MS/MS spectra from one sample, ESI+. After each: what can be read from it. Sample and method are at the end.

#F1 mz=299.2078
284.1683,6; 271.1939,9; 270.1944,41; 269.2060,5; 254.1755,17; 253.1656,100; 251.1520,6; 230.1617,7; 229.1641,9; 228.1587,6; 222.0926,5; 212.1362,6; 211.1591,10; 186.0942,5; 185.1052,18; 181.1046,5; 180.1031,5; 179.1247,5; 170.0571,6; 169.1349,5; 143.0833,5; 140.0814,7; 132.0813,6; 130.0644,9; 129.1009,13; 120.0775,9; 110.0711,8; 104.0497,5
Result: Precursor loses C2H6O to 253.1656. Fragments with one fitting formula: 104.0497 C7H6N+. Candidate ion formulas, none certain: C14H27N4O3+ (score 0.23, explains 75%). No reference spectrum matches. RT = 4.0 min

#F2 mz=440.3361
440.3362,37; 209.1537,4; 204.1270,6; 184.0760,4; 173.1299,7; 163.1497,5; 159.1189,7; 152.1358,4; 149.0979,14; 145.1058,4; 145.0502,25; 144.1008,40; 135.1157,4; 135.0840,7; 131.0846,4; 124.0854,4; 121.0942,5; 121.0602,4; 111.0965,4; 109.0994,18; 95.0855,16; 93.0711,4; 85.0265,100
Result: The ion is C25H46NO5+. This scan alone may not settle the call. Much of the strong signal is not assigned to this ion. RT = 6.4 min

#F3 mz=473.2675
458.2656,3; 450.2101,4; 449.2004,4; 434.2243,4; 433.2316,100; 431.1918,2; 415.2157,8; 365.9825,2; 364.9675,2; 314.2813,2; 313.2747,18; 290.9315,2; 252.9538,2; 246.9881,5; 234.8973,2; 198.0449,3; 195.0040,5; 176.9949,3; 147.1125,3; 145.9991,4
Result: Candidate ion formulas, none certain: C24H42O7P+ (score 0.14, explains 58%). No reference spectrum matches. RT = 6.6 min

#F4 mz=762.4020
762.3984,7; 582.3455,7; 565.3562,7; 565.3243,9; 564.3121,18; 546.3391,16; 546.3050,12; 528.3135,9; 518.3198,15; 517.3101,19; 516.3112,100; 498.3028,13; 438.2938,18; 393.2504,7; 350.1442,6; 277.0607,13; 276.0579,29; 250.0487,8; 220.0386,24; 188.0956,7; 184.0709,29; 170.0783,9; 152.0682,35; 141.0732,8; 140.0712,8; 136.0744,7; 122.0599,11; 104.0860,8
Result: Precursor loses C12H20O10 to 438.2938. Fragments with one fitting formula: 140.0712 C7H10NO2+. No formula scored well. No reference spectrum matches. RT = 6.3 min

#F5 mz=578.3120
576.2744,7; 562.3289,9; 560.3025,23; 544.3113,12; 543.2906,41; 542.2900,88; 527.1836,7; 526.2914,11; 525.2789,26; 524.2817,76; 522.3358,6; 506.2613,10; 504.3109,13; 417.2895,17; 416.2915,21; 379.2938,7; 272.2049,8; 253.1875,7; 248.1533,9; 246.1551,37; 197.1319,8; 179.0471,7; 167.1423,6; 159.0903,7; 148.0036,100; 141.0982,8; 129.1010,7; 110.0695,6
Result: Best ion formula, uncertain: C29H49NNaO7S+. Estimated probability 0.56. RT = 4.9 min.
Annotated peaks: m/z 560.3025 C29H47NNaO6S+ (H2O lost) | m/z 504.3109 C27H47NNaO4S+ (C2H2O3 lost) | m/z 272.2049 C15H30NOS+ | m/z 167.1423 C11H19O+

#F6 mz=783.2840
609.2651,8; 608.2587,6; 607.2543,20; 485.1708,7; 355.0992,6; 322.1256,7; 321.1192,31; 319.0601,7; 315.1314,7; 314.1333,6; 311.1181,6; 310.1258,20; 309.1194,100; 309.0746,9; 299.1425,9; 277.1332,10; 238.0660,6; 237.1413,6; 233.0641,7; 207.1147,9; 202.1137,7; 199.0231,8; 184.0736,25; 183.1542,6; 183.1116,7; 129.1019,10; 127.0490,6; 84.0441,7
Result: Ion C39H44N4NaO12+, likely [M+Na]+ of C39H44N4O12; structure open. This ion alone may not settle the call. Estimated probability 0.70. RT = 5.8 min.
Annotated peaks: m/z 277.1332 C18H17N2O+ | m/z 184.0736 C10H11NNaO+ | m/z 183.1116 C9H15N2O2+ | m/z 129.1019 C6H13N2O+ | m/z 127.0490 C5H7N2O2+ | m/z 84.0441 C4H6NO+

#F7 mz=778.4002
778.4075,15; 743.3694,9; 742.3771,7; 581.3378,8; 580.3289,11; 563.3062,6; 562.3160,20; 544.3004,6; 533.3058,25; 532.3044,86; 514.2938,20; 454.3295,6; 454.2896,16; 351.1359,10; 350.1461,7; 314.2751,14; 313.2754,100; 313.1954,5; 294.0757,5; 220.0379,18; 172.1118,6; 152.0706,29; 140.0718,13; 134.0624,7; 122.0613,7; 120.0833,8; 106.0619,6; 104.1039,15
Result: Fragments with one fitting formula: 172.1118 C12H14N+, 152.0706 C8H10NO2+. No formula scored well. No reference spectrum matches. RT = 6.2 min

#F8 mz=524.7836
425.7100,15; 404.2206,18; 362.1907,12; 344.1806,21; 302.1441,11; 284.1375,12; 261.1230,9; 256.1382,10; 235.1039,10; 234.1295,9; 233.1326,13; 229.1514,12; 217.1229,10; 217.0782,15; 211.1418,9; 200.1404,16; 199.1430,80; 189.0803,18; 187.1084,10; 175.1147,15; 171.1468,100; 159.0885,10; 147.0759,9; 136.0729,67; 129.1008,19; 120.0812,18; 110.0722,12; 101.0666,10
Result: Fragments with one fitting formula: 147.0759 C5H11N2O3+, 120.0812 C8H10N+. Possible markers: 120.0812 (phenylalanine immonium). No formula scored well. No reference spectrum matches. RT = 4.0 min

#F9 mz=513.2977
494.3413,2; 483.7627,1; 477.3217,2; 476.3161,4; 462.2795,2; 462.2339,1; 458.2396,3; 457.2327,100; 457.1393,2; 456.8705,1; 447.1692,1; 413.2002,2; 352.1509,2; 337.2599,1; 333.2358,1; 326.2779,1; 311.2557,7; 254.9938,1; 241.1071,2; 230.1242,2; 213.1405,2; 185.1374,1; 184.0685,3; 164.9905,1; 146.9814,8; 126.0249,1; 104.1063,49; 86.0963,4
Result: Precursor loses C4H8 to 457.2327. Fragments with one fitting formula: 104.1063 C5H14NO+. Possible markers: 104.1063 (choline). No formula scored well. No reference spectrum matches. RT = 6.3 min

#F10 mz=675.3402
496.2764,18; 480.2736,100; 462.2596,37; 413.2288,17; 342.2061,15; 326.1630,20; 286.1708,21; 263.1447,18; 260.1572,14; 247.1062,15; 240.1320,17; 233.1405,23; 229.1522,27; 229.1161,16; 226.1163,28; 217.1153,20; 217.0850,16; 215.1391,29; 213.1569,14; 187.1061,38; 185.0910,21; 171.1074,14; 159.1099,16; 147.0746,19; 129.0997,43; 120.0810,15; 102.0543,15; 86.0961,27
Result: Fragments with one fitting formula: 120.0810 C8H10N+, 102.0543 C4H8NO2+, 86.0961 C5H12N+. Possible markers: 120.0810 (phenylalanine immonium), 86.0961 (leucine or isoleucine immonium). No formula scored well. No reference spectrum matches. RT = 4.0 min

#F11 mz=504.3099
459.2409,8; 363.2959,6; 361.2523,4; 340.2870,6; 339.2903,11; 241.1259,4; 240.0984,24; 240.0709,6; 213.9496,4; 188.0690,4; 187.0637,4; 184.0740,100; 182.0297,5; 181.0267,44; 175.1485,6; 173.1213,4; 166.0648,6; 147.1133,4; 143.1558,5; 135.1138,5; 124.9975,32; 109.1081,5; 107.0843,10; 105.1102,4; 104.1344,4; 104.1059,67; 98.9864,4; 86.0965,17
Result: Best ion formula, uncertain: C25H47NO7P+. This scan alone may not settle the call. Estimated probability 0.74. RT = 6.6 min.
Annotated peaks: m/z 339.2903 C21H39O3+ (C4H8NO4P lost) | m/z 240.0984 C8H19NO5P+ | m/z 188.0690 C4H15NO5P+ | m/z 184.0740 C5H15NO4P+ | m/z 181.0267 C5H10O5P+ | m/z 175.1485 C13H19+ | m/z 166.0648 C12H8N+ | m/z 104.1059 C5H14NO+ | m/z 86.0965 C5H12N+

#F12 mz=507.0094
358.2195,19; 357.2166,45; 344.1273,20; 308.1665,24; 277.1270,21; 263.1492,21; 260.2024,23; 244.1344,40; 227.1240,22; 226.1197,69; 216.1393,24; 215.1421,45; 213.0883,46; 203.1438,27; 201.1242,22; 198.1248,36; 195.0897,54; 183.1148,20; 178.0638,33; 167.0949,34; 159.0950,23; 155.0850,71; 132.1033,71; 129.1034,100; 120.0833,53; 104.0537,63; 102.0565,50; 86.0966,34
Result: Fragments with one fitting formula: 155.0850 C12H11+, 86.0966 C5H12N+. Possible markers: 86.0966 (leucine or isoleucine immonium). No formula scored well. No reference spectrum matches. RT = 4.0 min

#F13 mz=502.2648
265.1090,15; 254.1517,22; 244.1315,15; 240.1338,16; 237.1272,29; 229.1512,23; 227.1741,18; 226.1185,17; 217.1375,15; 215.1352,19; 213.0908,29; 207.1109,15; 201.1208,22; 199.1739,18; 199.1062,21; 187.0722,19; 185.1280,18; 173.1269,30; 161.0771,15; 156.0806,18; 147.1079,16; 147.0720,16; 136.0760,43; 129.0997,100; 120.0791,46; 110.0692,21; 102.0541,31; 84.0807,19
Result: Fragments with one fitting formula: 156.0806 C11H10N+, 136.0760 C8H10NO+, 102.0541 C4H8NO2+, 84.0807 C5H10N+. Possible markers: 136.0760 (tyrosine immonium), 84.0807 (lysine or pipecolate immonium). No formula scored well. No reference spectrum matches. RT = 4.0 min

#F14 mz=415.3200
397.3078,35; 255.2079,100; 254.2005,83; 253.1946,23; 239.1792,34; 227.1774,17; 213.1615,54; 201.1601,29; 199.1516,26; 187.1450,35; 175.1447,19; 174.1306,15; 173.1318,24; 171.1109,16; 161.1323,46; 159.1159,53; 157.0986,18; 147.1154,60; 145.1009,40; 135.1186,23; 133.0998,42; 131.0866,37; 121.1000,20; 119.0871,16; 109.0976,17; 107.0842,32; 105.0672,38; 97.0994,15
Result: Precursor loses H2O to 397.3078. Fragments with one fitting formula: 173.1318 C13H17+, 161.1323 C12H17+, 159.1159 C12H15+, 145.1009 C11H13+. No formula scored well. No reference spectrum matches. RT = 5.6 min

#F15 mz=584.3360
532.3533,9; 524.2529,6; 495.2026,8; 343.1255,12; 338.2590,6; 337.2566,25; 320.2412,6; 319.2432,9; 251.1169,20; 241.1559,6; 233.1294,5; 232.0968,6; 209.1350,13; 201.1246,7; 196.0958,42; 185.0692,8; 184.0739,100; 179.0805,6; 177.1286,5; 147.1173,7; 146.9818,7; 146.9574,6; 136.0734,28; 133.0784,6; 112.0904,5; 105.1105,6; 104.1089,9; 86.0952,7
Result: Best ion formula, uncertain: C30H51NO8P+. Likely class: Glycerophospholipids. Estimated probability 0.65. RT = 5.6 min.
Annotated peaks: m/z 320.2412 C16H34NO5+ | m/z 319.2432 C24H31+ | m/z 241.1559 C10H26O4P+ | m/z 233.1294 C11H22O3P+ | m/z 232.0968 C13H14NO3+ | m/z 196.0958 C10H14NO3+ | m/z 184.0739 C5H15NO4P+ | m/z 147.1173 C11H15+

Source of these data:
Species: Mus musculus
MS platform: maXis
Method: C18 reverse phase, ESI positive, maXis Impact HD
Material: stomach
Health: healthy
Extract: methanol-water (7:3)
Background: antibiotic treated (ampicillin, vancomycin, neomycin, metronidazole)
Treatment: gavage of Tyrosocholic acid
Title: Antibiotic Mice All Tissue
Keywords: Antibiotics, Bile Acids, Mice tissue
Repository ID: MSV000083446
